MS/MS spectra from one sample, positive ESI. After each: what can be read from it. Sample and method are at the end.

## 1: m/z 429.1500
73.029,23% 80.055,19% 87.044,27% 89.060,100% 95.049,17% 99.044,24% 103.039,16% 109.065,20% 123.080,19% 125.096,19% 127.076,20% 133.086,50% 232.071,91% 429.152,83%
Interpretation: Likely formula C21H26O8 ([M+Na]+, ion C21H26NaO8+). Elutes at 2.3 min.
Chance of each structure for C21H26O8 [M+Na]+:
  COc1cc(C(O)C(CO)Oc2c(OC)cc(C=CCO)cc2OC)ccc1O (47%)
  not listed (53%)
Fragment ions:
  m/z 73.029 C3H5O2+
  m/z 87.044 C4H7O2+
  m/z 89.060 C4H9O2+
  m/z 95.049 C6H7O+
  m/z 99.044 C5H7O2+
  m/z 103.039 C4H7O3+
  m/z 109.065 C7H9O+
  m/z 123.080 C8H11O+
  m/z 125.096 C8H13O+
  m/z 127.076 C7H11O2+
  m/z 133.086 C6H13O3+
  m/z 232.071 C11H13NaO4+•
  m/z 429.152 C21H26NaO8+ precursor

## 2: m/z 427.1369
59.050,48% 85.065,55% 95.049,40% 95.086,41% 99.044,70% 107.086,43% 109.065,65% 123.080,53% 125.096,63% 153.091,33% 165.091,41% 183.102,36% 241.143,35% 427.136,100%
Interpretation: Likely formula C21H24O8 ([M+Na]+, ion C21H24NaO8+). A better scan would help confirm this. Elutes at 2.5 min.
Fragment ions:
  m/z 59.050 C3H7O+
  m/z 85.065 C5H9O+
  m/z 95.049 C6H7O+
  m/z 95.086 C7H11+
  m/z 99.044 C5H7O2+
  m/z 107.086 C8H11+
  m/z 109.065 C7H9O+
  m/z 123.080 C8H11O+
  m/z 125.096 C8H13O+
  m/z 153.091 C9H13O2+
  m/z 165.091 C10H13O2+
  m/z 183.102 C10H15O3+
  m/z 241.143 C13H21O4+
  m/z 427.136 C21H24NaO8+ precursor

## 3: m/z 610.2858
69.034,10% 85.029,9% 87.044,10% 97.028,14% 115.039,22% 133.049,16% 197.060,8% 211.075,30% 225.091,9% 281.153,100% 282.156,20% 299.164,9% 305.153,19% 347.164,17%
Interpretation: Tentatively Aceroside III, OCC1(O)COC(OCC2OC(OC3CCCCc4ccc(O)c(c4)Oc4ccc(cc4)CC3)C(O)C(O)C2O)C1O or a related isomer (C30H40O12, [M+NH4]+). Elutes at 2.6 min.
Chance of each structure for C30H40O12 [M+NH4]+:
  Aceroside III, OCC1(O)COC(OCC2OC(OC3CCCCc4ccc(O)c(c4)Oc4ccc(cc4)CC3)C(O)C(O)C2O)C1O (34%)
  OCC1(O)COC(OCC2OC(OC3CCCCc4ccc(O)c(c4)Oc4cccc(c4)CC3)C(O)C(O)C2O)C1O (13%)
  not listed (53%)
Fragment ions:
  m/z 69.034 C4H5O+
  m/z 85.029 C4H5O2+
  m/z 87.044 C4H7O2+
  m/z 97.028 C5H5O2+
  m/z 115.039 C5H7O3+
  m/z 133.049 C5H9O4+
  m/z 197.060 C13H9O2+
  m/z 211.075 C14H11O2+
  m/z 225.091 C15H13O2+
  m/z 281.153 C19H21O2+
  m/z 299.164 C19H23O3+
  m/z 305.153 C21H21O2+

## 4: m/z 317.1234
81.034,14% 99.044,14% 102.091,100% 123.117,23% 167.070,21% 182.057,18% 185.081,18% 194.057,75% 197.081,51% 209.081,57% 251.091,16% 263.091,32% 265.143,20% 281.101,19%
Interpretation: Likely formula C14H20O8 ([M+H]+, ion C14H21O8+). Elutes at 1.7 min.
Fragment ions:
  m/z 81.034 C5H5O+
  m/z 99.044 C5H7O2+
  m/z 123.117 C9H15+
  m/z 167.070 C9H11O3+
  m/z 182.057 C9H10O4+•
  m/z 185.081 C9H13O4+
  m/z 194.057 C10H10O4+•
  m/z 197.081 C10H13O4+
  m/z 209.081 C11H13O4+
  m/z 251.091 C13H15O5+ loss of CH6O3
  m/z 263.091 C14H15O5+ loss of 3 H2O
  m/z 281.101 C14H17O6+ loss of 2 H2O

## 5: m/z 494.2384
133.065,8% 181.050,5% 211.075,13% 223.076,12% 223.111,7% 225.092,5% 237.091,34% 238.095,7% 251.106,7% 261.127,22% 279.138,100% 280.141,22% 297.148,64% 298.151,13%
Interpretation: The ion is C25H36NO9+. Elutes at 2.1 min.
Fragment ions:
  m/z 133.065 C9H9O+
  m/z 181.050 C9H9O4+
  m/z 211.075 C14H11O2+
  m/z 223.076 C15H11O2+
  m/z 223.111 C16H15O+
  m/z 225.092 C15H13O2+
  m/z 237.091 C16H13O2+
  m/z 251.106 C17H15O2+
  m/z 261.127 C19H17O+
  m/z 297.148 C19H21O3+

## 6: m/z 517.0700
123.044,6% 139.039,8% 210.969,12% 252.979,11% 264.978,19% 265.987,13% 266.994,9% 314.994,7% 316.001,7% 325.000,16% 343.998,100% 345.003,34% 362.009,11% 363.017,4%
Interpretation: Candidate ion formulas, none certain: C14H23N4O13P2+ (100% of fragment height). Elutes at 1.5 min.

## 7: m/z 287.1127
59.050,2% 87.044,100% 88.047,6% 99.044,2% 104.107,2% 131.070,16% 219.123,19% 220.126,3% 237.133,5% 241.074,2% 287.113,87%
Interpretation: Candidate ion formulas, none certain: C13H19O7+ (70% of fragment height); C14H15N4O3+ (80% of fragment height). If right, neutral C13H18O7, [M+H]+. If C13H19O7+: fragment formulas: 131.070 C6H11O3+, 87.044 C4H7O2+. Elutes at 1.4 min.

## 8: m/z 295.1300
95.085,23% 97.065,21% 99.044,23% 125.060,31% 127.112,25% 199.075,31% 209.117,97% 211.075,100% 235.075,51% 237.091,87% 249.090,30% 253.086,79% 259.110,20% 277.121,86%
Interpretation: Mass differences fit H2O to 277.121, 2 H2O to 259.110. Small ions: 95.085 C7H11+. Elutes at 2.1 min.

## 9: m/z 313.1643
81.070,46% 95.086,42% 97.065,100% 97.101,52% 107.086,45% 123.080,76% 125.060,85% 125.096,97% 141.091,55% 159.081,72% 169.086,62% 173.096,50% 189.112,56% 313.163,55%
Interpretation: Ion formula probably C16H25O6+. Elutes at 2.7 min.
Fragment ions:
  m/z 81.070 C6H9+
  m/z 95.086 C7H11+
  m/z 97.065 C6H9O+
  m/z 97.101 C7H13+
  m/z 107.086 C8H11+
  m/z 123.080 C8H11O+
  m/z 125.060 C7H9O2+
  m/z 125.096 C8H13O+
  m/z 141.091 C8H13O2+
  m/z 159.081 C11H11O+
  m/z 169.086 C9H13O3+
  m/z 189.112 C9H17O4+
  m/z 313.163 C16H25O6+ precursor

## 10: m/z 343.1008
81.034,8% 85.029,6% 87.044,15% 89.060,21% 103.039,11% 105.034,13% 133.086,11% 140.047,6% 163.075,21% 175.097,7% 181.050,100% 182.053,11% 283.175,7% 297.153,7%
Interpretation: Tentatively COc1cc(C(=O)OCC2OC(O)C(O)C(O)C2O)cc(OC)c1O or a related isomer (C15H20O10, [M+H-H2O]+). Likely class: Tannins. Elutes at 1.6 min.
Chance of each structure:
  COc1cc(C(=O)OCC2OC(O)C(O)C(O)C2O)cc(OC)c1O as [M+H-H2O]+ (54%)
  Benzoic acid + 1O, 2MeO, O-Hex, COc1cc(C(=O)OC2OC(CO)C(O)C(O)C2O)cc(OC)c1O as [M+H-H2O]+ (9%)
  COc1cc2cc(OC)c1OC1OC(COC2=O)C(O)C(O)C1O as [M+H]+ (3%)
  not listed (34%)
Fragment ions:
  m/z 81.034 C5H5O+
  m/z 85.029 C4H5O2+
  m/z 87.044 C4H7O2+
  m/z 89.060 C4H9O2+
  m/z 103.039 C4H7O3+
  m/z 105.034 C7H5O+
  m/z 133.086 C6H13O3+
  m/z 163.075 C10H11O2+
  m/z 175.097 C8H15O4+
  m/z 181.050 C9H9O4+

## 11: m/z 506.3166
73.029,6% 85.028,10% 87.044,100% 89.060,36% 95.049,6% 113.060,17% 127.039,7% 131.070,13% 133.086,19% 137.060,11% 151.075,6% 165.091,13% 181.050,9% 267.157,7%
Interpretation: Ion formula probably C21H48NO12+. Elutes at 2.0 min.
Chance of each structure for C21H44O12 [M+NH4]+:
  OCCOCCOCC(COCCOCCO)(COCCOCCO)COCCOCCO (10%)
  COC(O)COCCOCCOCCOCCOCCOCCOCCOCCOCCO (5%)
  not listed (85%)
Fragment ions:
  m/z 73.029 C3H5O2+
  m/z 85.028 C4H5O2+
  m/z 87.044 C4H7O2+
  m/z 89.060 C4H9O2+
  m/z 95.049 C6H7O+
  m/z 113.060 C6H9O2+
  m/z 127.039 C6H7O3+
  m/z 131.070 C6H11O3+
  m/z 133.086 C6H13O3+
  m/z 137.060 C8H9O2+
  m/z 151.075 C9H11O2+
  m/z 165.091 C10H13O2+
  m/z 181.050 C9H9O4+

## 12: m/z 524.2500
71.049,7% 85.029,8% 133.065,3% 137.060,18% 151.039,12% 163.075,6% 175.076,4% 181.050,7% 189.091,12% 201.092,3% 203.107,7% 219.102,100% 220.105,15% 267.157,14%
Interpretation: Likely formula C26H34O10 ([M+NH4]+, ion C26H38NO10+). Elutes at 2.2 min.
Fragment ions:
  m/z 71.049 C4H7O+
  m/z 85.029 C4H5O2+
  m/z 137.060 C8H9O2+
  m/z 151.039 C8H7O3+
  m/z 163.075 C10H11O2+
  m/z 175.076 C11H11O2+
  m/z 181.050 C9H9O4+
  m/z 189.091 C12H13O2+
  m/z 203.107 C13H15O2+
  m/z 219.102 C13H15O3+

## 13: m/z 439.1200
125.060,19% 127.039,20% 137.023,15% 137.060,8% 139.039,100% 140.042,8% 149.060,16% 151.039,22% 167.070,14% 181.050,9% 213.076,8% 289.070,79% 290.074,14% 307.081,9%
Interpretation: Unassigned. Elutes at 1.6 min.

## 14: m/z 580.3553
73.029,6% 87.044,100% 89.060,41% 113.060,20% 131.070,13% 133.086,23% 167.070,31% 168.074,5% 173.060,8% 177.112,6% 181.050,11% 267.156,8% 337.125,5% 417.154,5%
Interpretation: Ion formula probably C24H54NO14+. Elutes at 2.0 min.
Chance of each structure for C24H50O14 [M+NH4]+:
  OCCOCCOCCOCCOCCOCCOOCCOCCOCCOCCOCCOCCO (20%)
  OCCOCCOCCOCCOCCOCCOCCOCCOCCOCCOCCOCCOO (5%)
  not listed (75%)
Fragment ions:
  m/z 73.029 C3H5O2+
  m/z 87.044 C4H7O2+
  m/z 89.060 C4H9O2+
  m/z 113.060 C6H9O2+
  m/z 131.070 C6H11O3+
  m/z 133.086 C6H13O3+
  m/z 167.070 C9H11O3+
  m/z 173.060 C11H9O2+
  m/z 177.112 C8H17O4+
  m/z 181.050 C9H9O4+

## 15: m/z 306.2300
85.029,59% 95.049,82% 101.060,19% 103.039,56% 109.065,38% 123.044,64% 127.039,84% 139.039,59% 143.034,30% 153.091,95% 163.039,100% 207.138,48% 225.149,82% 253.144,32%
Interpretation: Small ions: 103.039 C4H7O3+, 85.029 C4H5O2+. Elutes at 1.5 min.

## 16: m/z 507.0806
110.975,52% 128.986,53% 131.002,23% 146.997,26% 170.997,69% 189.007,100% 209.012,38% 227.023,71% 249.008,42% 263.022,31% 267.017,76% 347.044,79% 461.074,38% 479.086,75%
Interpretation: Likely metal adduct ion. Elutes at 1.5 min.

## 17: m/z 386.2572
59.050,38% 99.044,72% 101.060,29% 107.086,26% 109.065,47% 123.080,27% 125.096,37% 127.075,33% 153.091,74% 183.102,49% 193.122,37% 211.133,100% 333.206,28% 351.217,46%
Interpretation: Small ions: 107.086 C8H11+, 59.050 C3H7O+. Elutes at 2.6 min.

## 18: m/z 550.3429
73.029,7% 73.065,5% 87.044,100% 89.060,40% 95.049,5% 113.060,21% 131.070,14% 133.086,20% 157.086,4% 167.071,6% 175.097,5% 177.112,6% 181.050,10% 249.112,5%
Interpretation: Likely formula C23H48O13 ([M+NH4]+, ion C23H52NO13+). Elutes at 2.1 min.
Chance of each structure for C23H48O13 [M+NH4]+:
  COC(O)COCCOCCOCCOCCOCCOCCOCCOCCOCCOCCO (18%)
  OCCOCCOCCOCC(COCCOCCO)(COCCOCCO)COCCOCCO (4%)
  not listed (78%)
Fragment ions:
  m/z 73.029 C3H5O2+
  m/z 73.065 C4H9O+
  m/z 87.044 C4H7O2+
  m/z 89.060 C4H9O2+
  m/z 95.049 C6H7O+
  m/z 113.060 C6H9O2+
  m/z 131.070 C6H11O3+
  m/z 133.086 C6H13O3+
  m/z 157.086 C8H13O3+
  m/z 167.071 C9H11O3+
  m/z 175.097 C8H15O4+
  m/z 177.112 C8H17O4+
  m/z 181.050 C9H9O4+
  m/z 249.112 C14H17O4+

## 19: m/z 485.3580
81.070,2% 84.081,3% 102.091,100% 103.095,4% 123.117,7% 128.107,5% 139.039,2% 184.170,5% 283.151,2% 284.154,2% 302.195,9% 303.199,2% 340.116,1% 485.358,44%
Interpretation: [M+H]+ of C26H48N2O6, probably CC1(C)CC(OC(=O)CCC(=O)OC2CC(C)(C)N(CCO)C(C)(C)C2)CC(C)(C)N1CCO. Likely class: Piperidines. Elutes at 1.5 min.
Chance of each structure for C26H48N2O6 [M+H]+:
  CC1(C)CC(OC(=O)CCC(=O)OC2CC(C)(C)N(CCO)C(C)(C)C2)CC(C)(C)N1CCO (72%)
  CCON1C(C)(C)CC(OC(=O)CCC(=O)OC2CC(C)(C)N(OCC)C(C)(C)C2)CC1(C)C (4%)
  not listed (24%)
Fragment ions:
  m/z 102.091 C5H12NO+
  m/z 123.117 C9H15+
  m/z 128.107 C7H14NO+
  m/z 184.170 C11H22NO+ (piece *C1CC(C)(C)N(CCO)C(C)(C)C1)
  m/z 302.195 C15H28NO5+ (piece *OC(=O)CCC(=O)OC1CC(C)(C)N(CCO)C(C)(C)C1)
  m/z 485.358 C26H49N2O6+ precursor

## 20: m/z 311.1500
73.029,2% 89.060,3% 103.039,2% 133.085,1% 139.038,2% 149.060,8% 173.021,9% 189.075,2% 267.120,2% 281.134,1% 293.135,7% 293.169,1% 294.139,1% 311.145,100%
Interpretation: Small ions: 103.039 C4H7O3+, 89.060 C4H9O2+, 73.029 C3H5O2+. Commonly read as 89.060 (polyethylene glycol unit), though other structures fit. Elutes at 1.6 min.

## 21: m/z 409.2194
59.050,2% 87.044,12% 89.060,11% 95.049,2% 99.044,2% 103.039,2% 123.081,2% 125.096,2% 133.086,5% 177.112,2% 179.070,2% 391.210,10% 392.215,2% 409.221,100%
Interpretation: Likely formula C20H34O7 ([M+Na]+, ion C20H34NaO7+). Elutes at 2.3 min.
Fragment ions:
  m/z 59.050 C3H7O+
  m/z 87.044 C4H7O2+
  m/z 89.060 C4H9O2+
  m/z 95.049 C6H7O+
  m/z 99.044 C5H7O2+
  m/z 103.039 C4H7O3+
  m/z 123.081 C8H11O+
  m/z 125.096 C8H13O+
  m/z 133.086 C6H13O3+
  m/z 177.112 C8H17O4+
  m/z 179.070 C10H11O3+
  m/z 391.210 C20H32NaO6+ loss of H2O
  m/z 409.221 C20H34NaO7+ precursor

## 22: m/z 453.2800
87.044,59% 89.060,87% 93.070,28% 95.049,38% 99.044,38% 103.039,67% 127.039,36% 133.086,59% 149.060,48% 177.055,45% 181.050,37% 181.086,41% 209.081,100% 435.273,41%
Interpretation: Small ions: 103.039 C4H7O3+, 93.070 C7H9+, 89.060 C4H9O2+, 87.044 C4H7O2+. Commonly read as 89.060 (polyethylene glycol unit), though other structures fit. Elutes at 2.4 min.

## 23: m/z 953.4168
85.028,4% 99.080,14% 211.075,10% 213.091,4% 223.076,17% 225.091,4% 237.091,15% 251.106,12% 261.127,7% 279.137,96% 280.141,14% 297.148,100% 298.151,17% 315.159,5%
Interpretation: Ion formula probably C50H65O18+. Elutes at 2.4 min.
Chance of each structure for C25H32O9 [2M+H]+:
  OCC1OC(OC2CCc3ccc(O)c(c3)-c3cc(ccc3O)CCC(O)C2)C(O)C(O)C1O (24%)
  not listed (76%)
Fragment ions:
  m/z 85.028 C4H5O2+
  m/z 99.080 C6H11O+
  m/z 211.075 C14H11O2+
  m/z 223.076 C15H11O2+
  m/z 225.091 C15H13O2+
  m/z 237.091 C16H13O2+
  m/z 251.106 C17H15O2+
  m/z 261.127 C19H17O+
  m/z 279.137 C19H19O2+
  m/z 297.148 C19H21O3+
  m/z 315.159 C19H23O4+

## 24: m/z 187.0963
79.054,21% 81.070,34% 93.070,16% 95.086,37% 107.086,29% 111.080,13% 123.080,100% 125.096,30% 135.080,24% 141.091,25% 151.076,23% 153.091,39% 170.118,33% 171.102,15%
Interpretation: Likely formula C9H14O4 ([M+H]+, ion C9H15O4+). Elutes at 1.9 min.
Fragment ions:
  m/z 79.054 C6H7+
  m/z 81.070 C6H9+
  m/z 93.070 C7H9+ loss of C2H6O4
  m/z 95.086 C7H11+ loss of C2H4O4
  m/z 107.086 C8H11+ loss of CH4O4
  m/z 111.080 C7H11O+ loss of C2H4O3
  m/z 123.080 C8H11O+ loss of CH2O2 + H2O
  m/z 125.096 C8H13O+ loss of CH2O3
  m/z 141.091 C8H13O2+ loss of CH2O2
  m/z 151.076 C9H11O2+ loss of 2 H2O

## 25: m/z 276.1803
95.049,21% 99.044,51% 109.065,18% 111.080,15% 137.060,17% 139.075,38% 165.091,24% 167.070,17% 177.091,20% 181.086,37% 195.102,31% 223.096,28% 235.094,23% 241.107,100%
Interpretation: The ion is C13H26NO5+. A better scan would help confirm this. Elutes at 1.6 min.
Fragment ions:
  m/z 95.049 C6H7O+
  m/z 99.044 C5H7O2+
  m/z 109.065 C7H9O+
  m/z 111.080 C7H11O+
  m/z 137.060 C8H9O2+
  m/z 139.075 C8H11O2+
  m/z 165.091 C10H13O2+
  m/z 177.091 C11H13O2+ loss of C2H13NO3
  m/z 181.086 C10H13O3+ loss of C3H13NO2
  m/z 195.102 C11H15O3+ loss of C2H11NO2

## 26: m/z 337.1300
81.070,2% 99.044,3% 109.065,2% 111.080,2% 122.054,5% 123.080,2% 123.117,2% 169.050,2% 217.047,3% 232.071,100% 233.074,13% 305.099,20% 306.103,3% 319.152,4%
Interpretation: Candidate ion formulas, none certain: C18H17N4O3+ (68% of fragment height). Elutes at 2.0 min.

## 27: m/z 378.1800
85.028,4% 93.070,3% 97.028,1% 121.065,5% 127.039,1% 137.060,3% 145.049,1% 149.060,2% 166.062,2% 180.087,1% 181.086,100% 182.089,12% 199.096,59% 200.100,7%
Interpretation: No annotation. Elutes at 1.5 min.

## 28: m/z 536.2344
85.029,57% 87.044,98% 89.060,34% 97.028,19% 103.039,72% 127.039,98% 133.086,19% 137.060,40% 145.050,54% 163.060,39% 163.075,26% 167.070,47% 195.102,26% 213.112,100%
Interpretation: Likely formula C23H34O13 ([M+NH4]+, ion C23H38NO13+). Elutes at 1.9 min.
Fragment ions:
  m/z 85.029 C4H5O2+
  m/z 87.044 C4H7O2+
  m/z 89.060 C4H9O2+
  m/z 97.028 C5H5O2+
  m/z 103.039 C4H7O3+
  m/z 127.039 C6H7O3+
  m/z 133.086 C6H13O3+
  m/z 137.060 C8H9O2+
  m/z 145.050 C6H9O4+
  m/z 163.060 C6H11O5+
  m/z 163.075 C10H11O2+
  m/z 167.070 C9H11O3+
  m/z 195.102 C11H15O3+
  m/z 213.112 C11H17O4+

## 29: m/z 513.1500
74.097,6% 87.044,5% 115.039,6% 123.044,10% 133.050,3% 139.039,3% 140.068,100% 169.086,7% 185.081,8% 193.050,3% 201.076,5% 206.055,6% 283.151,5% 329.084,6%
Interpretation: Small ions: 115.039 C5H7O3+, 87.044 C4H7O2+, 74.097 C4H12N+. Elutes at 1.7 min.

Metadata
Source: Homo sapiens
Acquired on: Q Exactive
Study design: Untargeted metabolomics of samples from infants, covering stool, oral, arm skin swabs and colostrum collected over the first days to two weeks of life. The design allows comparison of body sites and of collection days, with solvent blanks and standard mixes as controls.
Material: arm skin swab
Method: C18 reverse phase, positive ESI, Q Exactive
Extract: ethanol-water (9:1)
Time: day 5
Tags: SEED, untargeted metabolomics, fecal
MassIVE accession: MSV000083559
